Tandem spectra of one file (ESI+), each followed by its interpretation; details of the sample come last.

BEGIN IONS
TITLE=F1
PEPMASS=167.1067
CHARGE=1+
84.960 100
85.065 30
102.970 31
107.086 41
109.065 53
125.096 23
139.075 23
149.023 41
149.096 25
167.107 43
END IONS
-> Ion C10H15O2+, likely [M+H]+ of C10H14O2; structure open. Confidence 0.82. RT 60 s.
Assigned peaks: 85.065: C5H9O+ | 107.086: C8H11+ | 109.065: C7H9O+ | 125.096: C8H13O+ | 139.075: C8H11O2+ | 149.096: C10H13O+ | 167.107: C10H15O2+ precursor

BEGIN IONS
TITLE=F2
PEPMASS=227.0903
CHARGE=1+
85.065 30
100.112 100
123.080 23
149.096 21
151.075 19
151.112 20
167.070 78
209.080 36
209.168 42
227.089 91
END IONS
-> Neutral losses: H2O to 209.080, C2H4O2 to 167.070. Fragments with one fitting formula: 151.112 C10H15O+, 149.096 C10H13O+, 123.080 C8H11O+, 85.065 C5H9O+. RT 57 s.

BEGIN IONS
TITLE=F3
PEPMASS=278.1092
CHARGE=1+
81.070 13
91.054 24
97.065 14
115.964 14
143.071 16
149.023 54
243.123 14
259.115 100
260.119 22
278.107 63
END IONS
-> Fragments with one fitting formula: 97.065 C6H9O+, 91.054 C7H7+, 81.070 C6H9+. Possible markers: 91.054 (benzyl or tropylium). RT 51 s.

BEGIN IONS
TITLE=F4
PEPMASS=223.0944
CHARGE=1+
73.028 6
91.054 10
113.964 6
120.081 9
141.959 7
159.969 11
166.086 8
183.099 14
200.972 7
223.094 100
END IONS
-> Fragments with one fitting formula: 120.081 C8H10N+, 73.028 C3H5O2+. Possible markers: 120.081 (phenylalanine immonium). RT 52 s.

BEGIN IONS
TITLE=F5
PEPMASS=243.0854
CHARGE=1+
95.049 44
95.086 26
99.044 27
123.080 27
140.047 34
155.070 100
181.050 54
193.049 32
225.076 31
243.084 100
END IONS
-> Neutral losses: H2O to 225.076. Fragments with one fitting formula: 155.070 C8H11O3+, 123.080 C8H11O+, 99.044 C5H7O2+, 95.086 C7H11+, 95.049 C6H7O+. RT 58 s.

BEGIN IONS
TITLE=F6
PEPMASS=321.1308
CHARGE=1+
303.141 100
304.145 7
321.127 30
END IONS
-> Ion formula probably C15H22NaO6+. This scan alone may not settle the call. Some main peaks are unassigned, so the spectrum may be mixed. RT 55 s.

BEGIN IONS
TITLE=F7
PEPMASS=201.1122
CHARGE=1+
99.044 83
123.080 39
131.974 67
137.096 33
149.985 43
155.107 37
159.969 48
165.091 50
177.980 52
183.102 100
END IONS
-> Ion C10H17O4+, likely [M+H]+ of C10H16O4; structure open. Confidence 0.84. RT 58 s.
Assigned peaks: 99.044: C5H7O2+ | 123.080: C8H11O+ | 137.096: C9H13O+ | 155.107: C9H15O2+ | 165.091: C10H13O2+ | 183.102: C10H15O3+
Structure candidates for C10H16O4 [M+H]+, most likely first: 6,9-dioxo-decanoic acid, CC(=O)CCC(=O)CCCCC(=O)O 0.29 | other 0.71

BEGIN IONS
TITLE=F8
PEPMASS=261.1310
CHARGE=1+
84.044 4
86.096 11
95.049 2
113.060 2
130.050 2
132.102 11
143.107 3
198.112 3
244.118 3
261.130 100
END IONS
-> Fragments with one fitting formula: 132.102 C6H14NO2+, 95.049 C6H7O+, 86.096 C5H12N+, 84.044 C4H6NO+. Possible markers: 86.096 (leucine or isoleucine immonium), 84.044 (glutamate or glutamine fragment). RT 62 s.

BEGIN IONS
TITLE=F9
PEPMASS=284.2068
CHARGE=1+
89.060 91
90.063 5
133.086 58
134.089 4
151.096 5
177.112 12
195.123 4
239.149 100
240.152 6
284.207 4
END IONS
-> Tentatively 3,6,9,12,15-Pentaoxaheptadecan-1-ol, CCOCCOCCOCCOCCOCCO (C12H26O6, [M+NH4]+). Likely class: Organooxygen compounds. Confidence 0.55. RT 48 s.
Assigned peaks: 89.060: C4H9O2+ | 133.086: C6H13O3+ | 151.096: C6H15O4+ | 239.149: C10H23O6+ | 284.207: C12H30NO6+ precursor
Structure candidates for C12H26O6 [M+NH4]+, most likely first: 3,6,9,12,15-Pentaoxaheptadecan-1-ol, CCOCCOCCOCCOCCOCCO 0.55 | other 0.45

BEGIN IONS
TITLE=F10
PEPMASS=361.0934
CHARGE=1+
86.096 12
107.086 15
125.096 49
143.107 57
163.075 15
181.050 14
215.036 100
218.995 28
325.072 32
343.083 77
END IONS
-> Neutral losses: H2O to 343.083, 2 H2O to 325.072, C6H10O4 to 215.036. Fragments with one fitting formula: 143.107 C8H15O2+, 125.096 C8H13O+, 107.086 C8H11+, 86.096 C5H12N+. RT 43 s.

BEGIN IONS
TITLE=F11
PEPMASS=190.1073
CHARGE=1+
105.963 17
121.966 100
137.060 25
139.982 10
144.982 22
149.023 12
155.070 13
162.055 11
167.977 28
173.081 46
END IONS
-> Ion C8H16NO4+, likely [M+NH4]+ of C8H12O4; structure open. Some main peaks are unassigned, so the spectrum may be mixed. RT 62 s.

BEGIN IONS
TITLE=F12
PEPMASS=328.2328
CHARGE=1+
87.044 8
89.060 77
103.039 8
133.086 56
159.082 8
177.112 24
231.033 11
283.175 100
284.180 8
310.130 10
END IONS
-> Ion C14H34NO7+, likely [M+NH4]+ of C14H30O7; structure open. Likely class: Organooxygen compounds. Confidence 0.88. RT 37 s.
Assigned peaks: 87.044: C4H7O2+ | 89.060: C4H9O2+ | 103.039: C4H7O3+ | 133.086: C6H13O3+ | 177.112: C8H17O4+ | 283.175: C12H27O7+
Structure candidates for C14H30O7 [M+NH4]+, most likely first: CCOCCOCCOCCOCCOCCOCCO 0.12 | CCC(O)COCCOCCOCCOCCOCCO 0.03 | other 0.85

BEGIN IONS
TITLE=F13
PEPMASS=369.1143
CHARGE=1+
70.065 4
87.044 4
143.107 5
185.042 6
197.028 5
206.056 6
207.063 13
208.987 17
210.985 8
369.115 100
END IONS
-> Fragments with one fitting formula: 143.107 C8H15O2+, 87.044 C4H7O2+, 70.065 C4H8N+. Possible markers: 70.065 (proline immonium). RT 37 s.

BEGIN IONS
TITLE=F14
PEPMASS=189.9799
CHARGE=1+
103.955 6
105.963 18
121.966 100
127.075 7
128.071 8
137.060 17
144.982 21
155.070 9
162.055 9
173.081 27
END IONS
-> Reads as inorganic or metal-containing ion. This scan alone may not settle the call. Confidence 0.78. RT 44 s.

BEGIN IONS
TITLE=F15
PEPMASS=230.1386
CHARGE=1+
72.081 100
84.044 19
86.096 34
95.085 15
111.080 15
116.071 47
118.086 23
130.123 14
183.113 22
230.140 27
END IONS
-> Ion C11H20NO4+, likely [M+H]+ of C11H19NO4; structure open. Likely class: Carboxylic acids and derivatives. Confidence 0.89. RT 57 s.
Assigned peaks: 72.081: C4H10N+ | 84.044: C4H6NO+ | 86.096: C5H12N+ | 95.085: C7H11+ | 111.080: C7H11O+ | 116.071: C5H10NO2+ | 118.086: C5H12NO2+ | 130.123: C7H16NO+ | 230.140: C11H20NO4+ precursor
Structure candidates for C11H19NO4 [M+H]+, most likely first: 3-methyl-2-(5-oxohexanoylamino)butanoic acid, CC(=O)CCCC(=O)NC(C(=O)O)C(C)C 0.10 | other 0.90

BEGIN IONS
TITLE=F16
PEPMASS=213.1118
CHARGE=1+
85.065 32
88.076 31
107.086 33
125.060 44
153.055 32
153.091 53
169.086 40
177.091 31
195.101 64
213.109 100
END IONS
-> Neutral losses: H2O to 195.101, 2 H2O to 177.091, C2H4O2 to 153.091. Fragments with one fitting formula: 153.055 C8H9O3+, 125.060 C7H9O2+, 107.086 C8H11+, 88.076 C4H10NO+, 85.065 C5H9O+. RT 54 s.

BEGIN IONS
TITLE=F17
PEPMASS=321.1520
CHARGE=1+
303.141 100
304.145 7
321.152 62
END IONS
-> Ion formula probably C12H26NaO8+. Confidence 0.54. RT 54 s.
Assigned peaks: 303.141: C12H24NaO7+ | 321.152: C12H26NaO8+ precursor

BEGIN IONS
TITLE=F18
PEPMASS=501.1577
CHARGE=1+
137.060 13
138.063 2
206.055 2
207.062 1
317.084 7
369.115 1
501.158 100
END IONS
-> Tentatively Kelampayoside A, COc1cc(OC2OC(COC3OCC(O)(CO)C3O)C(O)C(O)C2O)cc(OC)c1OC or a related isomer (C20H30O13, [M+Na]+). Confidence 0.60. RT 36 s.
Assigned peaks: 137.060: C8H9O2+ | 206.055: C9H11NaO4+• | 207.062: C9H12NaO4+ | 317.084: C11H18NaO9+ | 369.115: C15H22NaO9+ | 501.158: C20H30NaO13+ precursor
Structure candidates for C20H30O13 [M+Na]+, most likely first: Kelampayoside A, COc1cc(OC2OC(COC3OCC(O)(CO)C3O)C(O)C(O)C2O)cc(OC)c1OC 0.10 | COc1cc(OC2OC(COC3OCC(O)C(O)C3O)C(O)C(O)C2O)cc(OC)c1OC 0.05 | other 0.85

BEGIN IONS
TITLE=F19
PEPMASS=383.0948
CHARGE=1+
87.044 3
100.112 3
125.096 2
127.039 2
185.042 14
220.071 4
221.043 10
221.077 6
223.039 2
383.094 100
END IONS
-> Neutral losses: C6H10O5 to 221.043. Fragments with one fitting formula: 127.039 C6H7O3+, 125.096 C8H13O+, 100.112 C6H14N+, 87.044 C4H7O2+. RT 45 s.

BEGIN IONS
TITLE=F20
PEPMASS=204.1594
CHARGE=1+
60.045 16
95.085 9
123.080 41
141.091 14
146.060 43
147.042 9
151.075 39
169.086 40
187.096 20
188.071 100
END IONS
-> Ion formula probably C10H22NO3+. This scan alone may not settle the call. Some main peaks are unassigned, so the spectrum may be mixed. RT 58 s.

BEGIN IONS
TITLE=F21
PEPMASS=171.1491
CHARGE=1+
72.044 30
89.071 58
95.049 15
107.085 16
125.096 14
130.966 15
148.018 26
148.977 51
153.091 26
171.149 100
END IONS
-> Tentatively 3-Cyclohexyl-1,1-dimethylurea, CN(C)C(=O)NC1CCCCC1 or a related isomer (C9H18N2O, [M+H]+). RT 60 s.

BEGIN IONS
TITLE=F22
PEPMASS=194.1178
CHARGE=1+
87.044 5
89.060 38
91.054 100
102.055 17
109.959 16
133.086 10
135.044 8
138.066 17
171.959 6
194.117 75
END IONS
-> Ion C11H16NO2+, likely [M+H]+ of C11H15NO2; structure open. Confidence 0.89. RT 39 s.
Assigned peaks: 87.044: C4H7O2+ | 91.054: C7H7+ | 102.055: C4H8NO2+ | 135.044: C8H7O2+ | 194.117: C11H16NO2+ precursor

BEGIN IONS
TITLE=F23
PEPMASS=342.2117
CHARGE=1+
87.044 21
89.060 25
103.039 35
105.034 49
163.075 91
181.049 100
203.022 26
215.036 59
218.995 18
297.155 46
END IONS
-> Ion C14H32NO8+, likely [M+NH4]+ of C14H28O8; structure open. This scan alone may not settle the call. Confidence 0.80. RT 42 s.
Assigned peaks: 87.044: C4H7O2+ | 89.060: C4H9O2+ | 103.039: C4H7O3+ | 105.034: C7H5O+ | 163.075: C10H11O2+ | 181.049: C9H9O4+ | 297.155: C12H25O8+

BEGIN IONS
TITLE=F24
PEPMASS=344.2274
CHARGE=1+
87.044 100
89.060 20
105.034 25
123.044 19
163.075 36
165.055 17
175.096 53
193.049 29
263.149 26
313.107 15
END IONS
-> [M+NH4]+ of C14H30O8, probably heptaethylene glycol, OCCOCCOCCOCCOCCOCCOCCO. Confidence 0.76. RT 56 s.
Assigned peaks: 87.044: C4H7O2+ | 89.060: C4H9O2+ | 105.034: C7H5O+ | 123.044: C7H7O2+ | 163.075: C10H11O2+ | 165.055: C9H9O3+ | 175.096: C8H15O4+ | 263.149: C12H23O6+
Structure candidates for C14H30O8 [M+NH4]+, most likely first: heptaethylene glycol, OCCOCCOCCOCCOCCOCCOCCO 0.76 | other 0.24

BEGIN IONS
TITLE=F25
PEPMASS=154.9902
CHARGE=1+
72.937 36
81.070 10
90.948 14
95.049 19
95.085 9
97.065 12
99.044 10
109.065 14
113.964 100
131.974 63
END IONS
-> Likely iron adduct ion: FeC4H7N2O+. Confidence 0.89. RT 57 s.

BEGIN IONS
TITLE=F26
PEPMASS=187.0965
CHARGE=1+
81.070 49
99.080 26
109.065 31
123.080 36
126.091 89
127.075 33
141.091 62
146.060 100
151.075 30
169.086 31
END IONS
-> Ion C9H15O4+, likely [M+H]+ of C9H14O4; structure open. Confidence 0.83. RT 37 s.
Assigned peaks: 81.070: C6H9+ | 99.080: C6H11O+ | 109.065: C7H9O+ | 123.080: C8H11O+ | 127.075: C7H11O2+ | 141.091: C8H13O2+ | 151.075: C9H11O2+ | 169.086: C9H13O3+

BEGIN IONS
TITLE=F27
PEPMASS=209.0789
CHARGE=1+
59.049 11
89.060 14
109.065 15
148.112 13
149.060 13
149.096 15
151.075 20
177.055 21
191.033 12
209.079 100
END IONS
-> Ion formula probably C9H14NaO4+. Confidence 0.77. RT 46 s.
Assigned peaks: 59.049: C3H7O+ | 89.060: C4H9O2+ | 109.065: C7H9O+ | 149.060: C9H9O2+ | 151.075: C9H11O2+ | 209.079: C9H14NaO4+ precursor

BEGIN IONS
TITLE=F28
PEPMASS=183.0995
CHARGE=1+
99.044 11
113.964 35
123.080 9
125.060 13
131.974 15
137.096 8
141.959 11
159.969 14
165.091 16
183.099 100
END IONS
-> Ion formula probably C6H11N6O+. This scan alone may not settle the call. RT 49 s.

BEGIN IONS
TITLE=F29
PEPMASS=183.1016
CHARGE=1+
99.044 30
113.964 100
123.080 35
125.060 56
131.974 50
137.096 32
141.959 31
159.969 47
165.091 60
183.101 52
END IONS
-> Ion C10H15O3+, likely [M+H]+ of C10H14O3; structure open. Confidence 0.79. RT 60 s.
Assigned peaks: 99.044: C5H7O2+ | 123.080: C8H11O+ | 125.060: C7H9O2+ | 137.096: C9H13O+ | 165.091: C10H13O2+ | 183.101: C10H15O3+ precursor

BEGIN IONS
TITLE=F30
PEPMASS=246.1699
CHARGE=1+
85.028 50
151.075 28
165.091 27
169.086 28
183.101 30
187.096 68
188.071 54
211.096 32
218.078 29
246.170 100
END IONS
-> Ion formula probably C12H24NO4+. Confidence 0.87. RT 49 s.
Assigned peaks: 85.028: C4H5O2+ | 151.075: C9H11O2+ | 165.091: C10H13O2+ | 169.086: C9H13O3+ | 183.101: C10H15O3+ | 187.096: C9H15O4+ | 246.170: C12H24NO4+ precursor

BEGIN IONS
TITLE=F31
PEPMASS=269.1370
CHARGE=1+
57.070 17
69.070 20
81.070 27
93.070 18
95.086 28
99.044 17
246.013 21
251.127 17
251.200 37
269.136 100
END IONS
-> Neutral losses: H2O to 251.127. Fragments with one fitting formula: 99.044 C5H7O2+, 95.086 C7H11+, 93.070 C7H9+, 81.070 C6H9+, 69.070 C5H9+, 57.070 C4H9+. RT 61 s.

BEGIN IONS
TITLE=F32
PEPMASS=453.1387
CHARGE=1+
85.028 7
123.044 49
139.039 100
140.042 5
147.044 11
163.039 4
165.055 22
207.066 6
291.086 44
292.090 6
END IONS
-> Tentatively Catechin 7-O-glucopyranoside, OCC1OC(Oc2cc(O)c3c(c2)OC(c2ccc(O)c(O)c2)C(O)C3)C(O)C(O)C1O or a related isomer (C21H24O11, [M+H]+). Likely class: Flavonoids. Confidence 0.50. RT 43 s.
Assigned peaks: 85.028: C4H5O2+ | 123.044: C7H7O2+ | 139.039: C7H7O3+ | 147.044: C9H7O2+ | 163.039: C9H7O3+ | 165.055: C9H9O3+ | 207.066: C11H11O4+ | 291.086: C15H15O6+
Structure candidates for C21H24O11 [M+H]+, most likely first: Catechin 7-O-glucopyranoside, OCC1OC(Oc2cc(O)c3c(c2)OC(c2ccc(O)c(O)c2)C(O)C3)C(O)C(O)C1O 0.50 | Catechin-5-O-glucoside, OCC1OC(Oc2cc(O)cc3c2CC(O)C(c2ccc(O)c(O)c2)O3)C(O)C(O)C1O 0.17 | Catechin 4'-O-glucopyranoside, OCC1OC(Oc2ccc(C3Oc4cc(O)cc(O)c4CC3O)cc2O)C(O)C(O)C1O 0.07 | Catechin 3'-glucoside, OCC1OC(Oc2cc(C3Oc4cc(O)cc(O)c4CC3O)ccc2O)C(O)C(O)C1O 0.05 | other 0.21

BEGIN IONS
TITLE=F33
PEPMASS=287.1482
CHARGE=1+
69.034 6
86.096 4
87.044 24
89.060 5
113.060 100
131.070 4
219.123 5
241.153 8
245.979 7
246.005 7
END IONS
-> Tentatively C=C(C)C(=O)OCCOCCOCCOC(=O)C(=C)C (C14H22O6, [M+H]+). This scan alone may not settle the call. Confidence 0.68. RT 43 s.
Assigned peaks: 69.034: C4H5O+ | 87.044: C4H7O2+ | 89.060: C4H9O2+ | 113.060: C6H9O2+ | 131.070: C6H11O3+ | 219.123: C10H19O5+
Structure candidates for C14H22O6 [M+H]+, most likely first: C=C(C)C(=O)OCCOCCOCCOC(=O)C(=C)C 0.68 | other 0.32

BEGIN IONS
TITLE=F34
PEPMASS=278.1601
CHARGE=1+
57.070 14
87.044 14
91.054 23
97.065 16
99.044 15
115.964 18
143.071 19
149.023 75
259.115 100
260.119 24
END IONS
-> Ion C12H24NO6+, likely [M+NH4]+ of C12H20O6; structure open. This scan alone may not settle the call. Confidence 0.86. RT 51 s.
Assigned peaks: 57.070: C4H9+ | 87.044: C4H7O2+ | 91.054: C7H7+ | 97.065: C6H9O+ | 99.044: C5H7O2+ | 143.071: C7H11O3+ | 149.023: C8H5O3+

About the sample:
Source given for the study: built environment
Mass spectrometer: Q Exactive
Preparation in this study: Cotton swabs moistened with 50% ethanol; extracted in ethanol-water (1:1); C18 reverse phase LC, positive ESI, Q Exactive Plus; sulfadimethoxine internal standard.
Sample metadata: material: metal surface swab; method: C18 positive ESI Q Exactive Plus; surface location: building_door_handle; extract: 50% ethanol; setting: teaching building
Title: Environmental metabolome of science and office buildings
